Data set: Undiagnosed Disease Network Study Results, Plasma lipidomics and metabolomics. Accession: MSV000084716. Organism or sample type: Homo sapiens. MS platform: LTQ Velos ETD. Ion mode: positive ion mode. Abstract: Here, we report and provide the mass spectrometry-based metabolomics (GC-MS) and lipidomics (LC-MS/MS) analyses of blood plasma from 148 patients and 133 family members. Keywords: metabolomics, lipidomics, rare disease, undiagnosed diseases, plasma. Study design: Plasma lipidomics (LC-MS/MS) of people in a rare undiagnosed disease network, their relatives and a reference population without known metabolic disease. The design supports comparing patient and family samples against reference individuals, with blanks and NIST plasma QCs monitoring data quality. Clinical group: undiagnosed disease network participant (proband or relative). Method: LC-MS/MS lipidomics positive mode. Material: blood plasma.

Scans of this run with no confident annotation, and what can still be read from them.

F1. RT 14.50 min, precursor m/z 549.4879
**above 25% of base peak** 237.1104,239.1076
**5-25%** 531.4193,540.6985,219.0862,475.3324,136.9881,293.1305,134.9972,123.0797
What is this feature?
The ion is C35H65O4+. A better scan would help confirm this.

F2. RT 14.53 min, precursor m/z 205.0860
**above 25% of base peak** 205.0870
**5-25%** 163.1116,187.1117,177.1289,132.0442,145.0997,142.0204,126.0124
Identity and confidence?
Ion formula probably C12H13O3+. A better scan would help confirm this.

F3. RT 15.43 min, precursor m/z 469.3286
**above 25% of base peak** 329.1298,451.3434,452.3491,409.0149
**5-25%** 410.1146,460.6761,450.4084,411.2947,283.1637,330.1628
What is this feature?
Ion formula probably C28H46NaO4+. This ion alone may not settle the call.

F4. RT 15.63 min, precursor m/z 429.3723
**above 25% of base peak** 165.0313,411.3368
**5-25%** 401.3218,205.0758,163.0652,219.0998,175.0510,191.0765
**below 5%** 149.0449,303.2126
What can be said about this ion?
The ion is C29H49O2+. A better scan would help confirm this. Some main peaks are unassigned, so the spectrum may be mixed.

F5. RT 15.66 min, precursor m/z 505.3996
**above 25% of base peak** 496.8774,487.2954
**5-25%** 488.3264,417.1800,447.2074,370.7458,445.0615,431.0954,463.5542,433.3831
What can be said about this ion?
Ion formula probably C30H53N2O4+. A better scan would help confirm this. Some main peaks are unassigned, so the spectrum may be mixed.

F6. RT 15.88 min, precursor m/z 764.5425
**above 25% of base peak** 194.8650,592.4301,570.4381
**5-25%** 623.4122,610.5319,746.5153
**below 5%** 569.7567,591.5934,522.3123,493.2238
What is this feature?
Ion formula probably C40H79NO10P+. A better scan would help confirm this.

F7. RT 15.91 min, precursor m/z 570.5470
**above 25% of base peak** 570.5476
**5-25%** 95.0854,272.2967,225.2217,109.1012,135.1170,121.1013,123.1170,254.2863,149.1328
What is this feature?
Fragments with one fitting formula: 149.1328 C11H17+, 135.1170 C10H15+, 123.1170 C9H15+, 121.1013 C9H13+, 109.1012 C8H13+, 95.0854 C7H11+. No formula scored well. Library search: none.

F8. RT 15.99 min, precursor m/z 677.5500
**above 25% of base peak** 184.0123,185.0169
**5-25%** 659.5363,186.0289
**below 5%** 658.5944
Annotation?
Ion formula probably C37H76N2O6P+. What was isolated is the M+2 isotope of that ion.

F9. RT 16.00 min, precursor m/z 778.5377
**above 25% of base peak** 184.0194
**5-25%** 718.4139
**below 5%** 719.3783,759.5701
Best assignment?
Ion formula probably C44H77NO8P+. A better scan would help confirm this. Some main peaks are unassigned, so the spectrum may be mixed.

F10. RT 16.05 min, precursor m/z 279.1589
**above 25% of base peak** 149.0233 [C8H5O3+ (C8H18O lost)]
Identity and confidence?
C16H23O4+; most likely C16H22O4 as [M+H]+. No structure assigned. Likely class: Benzene and substituted derivatives. A better scan would help confirm this.
Possible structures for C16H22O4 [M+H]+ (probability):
Diisobutyl phthalate, CC(C)COC(=O)c1ccccc1C(=O)OCC(C)C 0.27
Dibutyl phthalate, CCCCOC(=O)c1ccccc1C(=O)OCCCC 0.06
Octyl hydrogen phthalate, CCCCCCCCOC(=O)c1ccccc1C(=O)O 0.05
not listed 0.62

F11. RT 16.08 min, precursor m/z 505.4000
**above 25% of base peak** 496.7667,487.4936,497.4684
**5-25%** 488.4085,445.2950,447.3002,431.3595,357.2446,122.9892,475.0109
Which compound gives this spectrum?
Ion formula probably C30H53N2O4+. A better scan would help confirm this. Some main peaks are unassigned, so the spectrum may be mixed.

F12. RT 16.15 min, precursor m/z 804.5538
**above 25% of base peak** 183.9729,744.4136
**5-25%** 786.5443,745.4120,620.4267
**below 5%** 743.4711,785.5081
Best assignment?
Ion formula probably C46H79NO8P+. A better scan would help confirm this. Some main peaks are unassigned, so the spectrum may be mixed.

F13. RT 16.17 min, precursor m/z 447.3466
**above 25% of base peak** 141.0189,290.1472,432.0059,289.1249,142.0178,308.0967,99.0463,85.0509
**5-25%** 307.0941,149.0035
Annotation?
Ion formula probably C28H47O4+. Some main peaks are unassigned, so the spectrum may be mixed.

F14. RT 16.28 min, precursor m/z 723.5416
**above 25% of base peak** 540.4761,664.4686 [C36H68NNaO6P+ (C3H9N lost)]
**5-25%** 146.9821 [C2H5NaO4P+],541.4783
**below 5%** 500.4832,518.4946,723.5432 [precursor],665.4717
Which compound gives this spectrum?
A weak lead: SM 34:2;O2, C39H77N2O6P, [M+Na]+.

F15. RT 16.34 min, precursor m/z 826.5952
**above 25% of base peak** 184.0734 [C5H15NO4P+],643.4691 [C36H68O7P+ (C10H17NO2 lost)]
**5-25%** 146.9818,621.4869 [C34H70O7P+]
**below 5%** 767.4584,185.0769,124.9997,802.4984,513.2402
What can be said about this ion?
Likely the lipid PC 38:4;O (C46H84NO9P, [M+H]+).

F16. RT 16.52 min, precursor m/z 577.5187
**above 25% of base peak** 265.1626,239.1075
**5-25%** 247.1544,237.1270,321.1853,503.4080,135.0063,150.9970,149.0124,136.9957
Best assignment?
The ion is C37H69O4+. A better scan would help confirm this. Some main peaks are unassigned, so the spectrum may be mixed.

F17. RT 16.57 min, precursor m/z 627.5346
**above 25% of base peak** 341.3055 [C21H41O3+],627.5352 [precursor],95.0854 [C7H11+]
**5-25%** 119.0856 [C9H11+],203.1797 [C15H23+],109.1012 [C8H13+],133.1013 [C10H13+],91.0541 [C7H7+],105.0698 [C8H9+],395.3158 [C24H43O4+]
What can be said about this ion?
Ion formula probably C41H71O4+.

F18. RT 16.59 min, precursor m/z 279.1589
**above 25% of base peak** 149.0235 [C8H5O3+ (C8H18O lost)]
Identity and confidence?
C16H23O4+; most likely C16H22O4 as [M+H]+. No structure assigned. Likely class: Benzene and substituted derivatives. A better scan would help confirm this.
Possible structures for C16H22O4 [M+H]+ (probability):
Dibutyl phthalate, CCCCOC(=O)c1ccccc1C(=O)OCCCC 0.25
Diisobutyl phthalate, CC(C)COC(=O)c1ccccc1C(=O)OCC(C)C 0.05
Octyl hydrogen phthalate, CCCCCCCCOC(=O)c1ccccc1C(=O)O 0.04
not listed 0.66

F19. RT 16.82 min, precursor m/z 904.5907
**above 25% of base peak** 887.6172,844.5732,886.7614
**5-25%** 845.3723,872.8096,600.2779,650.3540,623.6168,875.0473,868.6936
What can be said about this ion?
Ion formula probably C47H87NO13P+. Some main peaks are unassigned, so the spectrum may be mixed.

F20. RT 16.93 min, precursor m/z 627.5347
**above 25% of base peak** 341.3053 [C21H41O3+],627.5351 [precursor],95.0853 [C7H11+]
**5-25%** 119.0855 [C9H11+],203.1797 [C15H23+],109.1011 [C8H13+],91.0540 [C7H7+],133.1013 [C10H13+],105.0698 [C8H9+],395.3157 [C24H43O4+]
Best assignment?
Ion formula probably C41H71O4+.

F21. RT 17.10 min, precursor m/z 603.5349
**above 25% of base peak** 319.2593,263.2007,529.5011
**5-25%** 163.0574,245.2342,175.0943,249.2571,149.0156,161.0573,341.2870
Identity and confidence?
Ion formula probably C39H71O4+. Some main peaks are unassigned, so the spectrum may be mixed.

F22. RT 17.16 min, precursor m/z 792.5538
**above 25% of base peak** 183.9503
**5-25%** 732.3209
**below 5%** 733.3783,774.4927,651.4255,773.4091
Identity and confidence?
Ion formula probably C45H79NO8P+. A better scan would help confirm this. Some main peaks are unassigned, so the spectrum may be mixed.

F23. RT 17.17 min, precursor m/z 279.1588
**above 25% of base peak** 149.0235 [C8H5O3+ (C8H18O lost)]
Best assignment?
C16H23O4+; most likely C16H22O4 as [M+H]+. No structure assigned. Likely class: Benzene and substituted derivatives.
Possible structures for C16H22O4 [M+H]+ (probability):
Dibutyl phthalate, CCCCOC(=O)c1ccccc1C(=O)OCCCC 0.27
Diisobutyl phthalate, CC(C)COC(=O)c1ccccc1C(=O)OCC(C)C 0.05
Octyl hydrogen phthalate, CCCCCCCCOC(=O)c1ccccc1C(=O)O 0.05
not listed 0.63

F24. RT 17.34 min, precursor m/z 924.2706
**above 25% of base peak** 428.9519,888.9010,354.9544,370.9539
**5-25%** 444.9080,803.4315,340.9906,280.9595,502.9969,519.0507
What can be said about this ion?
Reads as siloxane background ion. A better scan would help confirm this.

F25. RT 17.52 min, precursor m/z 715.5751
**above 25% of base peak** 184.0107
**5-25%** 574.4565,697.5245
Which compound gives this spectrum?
Ion formula probably C40H80N2O6P+. A better scan would help confirm this.

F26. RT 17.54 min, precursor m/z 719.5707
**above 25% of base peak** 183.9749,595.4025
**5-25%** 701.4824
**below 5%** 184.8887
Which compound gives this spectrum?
Ion formula probably C39H80N2O7P+. A better scan would help confirm this.

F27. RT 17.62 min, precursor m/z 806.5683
**above 25% of base peak** 184.0124,746.4713
**5-25%** 747.4476,622.4895
**below 5%** 745.5166 [C44H74O7P+ (C2H7NO lost)],184.8526,623.4636
What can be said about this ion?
Ion formula probably C46H81NO8P+. A better scan would help confirm this.

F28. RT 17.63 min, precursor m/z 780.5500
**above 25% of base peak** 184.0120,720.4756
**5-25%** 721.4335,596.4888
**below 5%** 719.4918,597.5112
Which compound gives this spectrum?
Ion formula probably C44H79NO8P+. A better scan would help confirm this.

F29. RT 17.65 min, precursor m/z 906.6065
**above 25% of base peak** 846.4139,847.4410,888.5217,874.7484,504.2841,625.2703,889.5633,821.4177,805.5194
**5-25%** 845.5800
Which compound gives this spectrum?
Ion formula probably C47H89NO13P+. This ion alone may not settle the call. Some main peaks are unassigned, so the spectrum may be mixed.

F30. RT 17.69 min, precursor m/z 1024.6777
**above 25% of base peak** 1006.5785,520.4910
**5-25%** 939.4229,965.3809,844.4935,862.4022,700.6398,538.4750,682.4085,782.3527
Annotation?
Ion formula probably C52H98NO18+. A better scan would help confirm this. Some main peaks are unassigned, so the spectrum may be mixed.
